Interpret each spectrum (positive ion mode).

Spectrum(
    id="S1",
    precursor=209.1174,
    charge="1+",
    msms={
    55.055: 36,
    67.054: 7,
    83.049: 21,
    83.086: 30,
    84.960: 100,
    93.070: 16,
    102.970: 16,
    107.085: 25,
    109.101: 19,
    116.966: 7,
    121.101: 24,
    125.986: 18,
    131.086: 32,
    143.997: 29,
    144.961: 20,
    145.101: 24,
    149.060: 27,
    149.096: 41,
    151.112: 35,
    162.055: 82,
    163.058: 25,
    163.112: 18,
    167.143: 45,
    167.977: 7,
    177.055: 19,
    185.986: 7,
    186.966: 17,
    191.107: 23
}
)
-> Tentative composition C12H17O3+. Confidence 0.70. Observed at 129 s.
Fragment ions: 191.107 = C12H15O2+ (loss of H2O); 163.112 = C11H15O+ (loss of CH2O2); 151.112 = C10H15O+ (loss of C2H2O2); 149.096 = C10H13O+ (loss of C2H4O2); 149.060 = C9H9O2+ (loss of C3H8O); 145.101 = C11H13+ (loss of CH2O2 + H2O); 131.086 = C10H11+ (loss of C2H6O3); 121.101 = C9H13+ (loss of C3H4O3); 109.101 = C8H13+; 107.085 = C8H11+; 93.070 = C7H9+; 83.086 = C6H11+; 83.049 = C5H7O+; 67.054 = C5H7+; 55.055 = C4H7+

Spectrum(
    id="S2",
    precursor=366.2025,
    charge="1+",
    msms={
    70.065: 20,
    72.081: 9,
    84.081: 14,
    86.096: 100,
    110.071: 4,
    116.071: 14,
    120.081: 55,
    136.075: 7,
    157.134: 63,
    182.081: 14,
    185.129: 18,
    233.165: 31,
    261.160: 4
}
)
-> Tentatively Phe-Leu-Ser, CC(C)CC(NC(=O)C(N)Cc1ccccc1)C(=O)NC(CO)C(=O)O or a related isomer (C18H27N3O5, [M+H]+). Likely class: Polypeptides. Confidence 0.52. Observed at 129 s.
Fragment ions: 261.160 = C15H21N2O2+; 233.165 = C14H21N2O+; 185.129 = C9H17N2O2+; 182.081 = C9H12NO3+; 157.134 = C8H17N2O+; 136.075 = C8H10NO+; 120.081 = C8H10N+; 116.071 = C5H10NO2+; 110.071 = C5H8N3+; 86.096 = C5H12N+; 84.081 = C5H10N+; 72.081 = C4H10N+; 70.065 = C4H8N+
Chance of each structure for C18H27N3O5 [M+H]+: Phe-Ile-Ser, CCC(C)C(NC(=O)C(N)Cc1ccccc1)C(=O)NC(CO)C(=O)O (17%); Phe-Leu-Ser, CC(C)CC(NC(=O)C(N)Cc1ccccc1)C(=O)NC(CO)C(=O)O (17%); Leu-Phe-Ser, CC(C)CC(N)C(=O)NC(Cc1ccccc1)C(=O)NC(CO)C(=O)O (3%); not listed (63%)

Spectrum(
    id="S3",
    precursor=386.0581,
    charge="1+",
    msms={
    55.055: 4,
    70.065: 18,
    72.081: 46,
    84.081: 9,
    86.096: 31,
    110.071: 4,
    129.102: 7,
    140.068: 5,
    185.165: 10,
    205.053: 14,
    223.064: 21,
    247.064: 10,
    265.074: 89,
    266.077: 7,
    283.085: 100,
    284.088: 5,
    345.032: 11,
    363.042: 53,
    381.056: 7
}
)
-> Fragments with one fitting formula: 129.102 C6H13N2O+, 86.096 C5H12N+, 84.081 C5H10N+, 72.081 C4H10N+, 70.065 C4H8N+. Commonly read as 86.096 (leucine or isoleucine immonium), 70.065 (proline immonium), though other structures fit. Observed at 130 s.

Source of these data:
Organism: Mus musculus
Instrument: Q Exactive
Preparation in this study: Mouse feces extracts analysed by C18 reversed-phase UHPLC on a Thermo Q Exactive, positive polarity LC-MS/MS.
This injection: genotype: ob/ob leptin-deficient; medium: normal chow diet; material: feces
Title: SEED - Fpr1
Tags: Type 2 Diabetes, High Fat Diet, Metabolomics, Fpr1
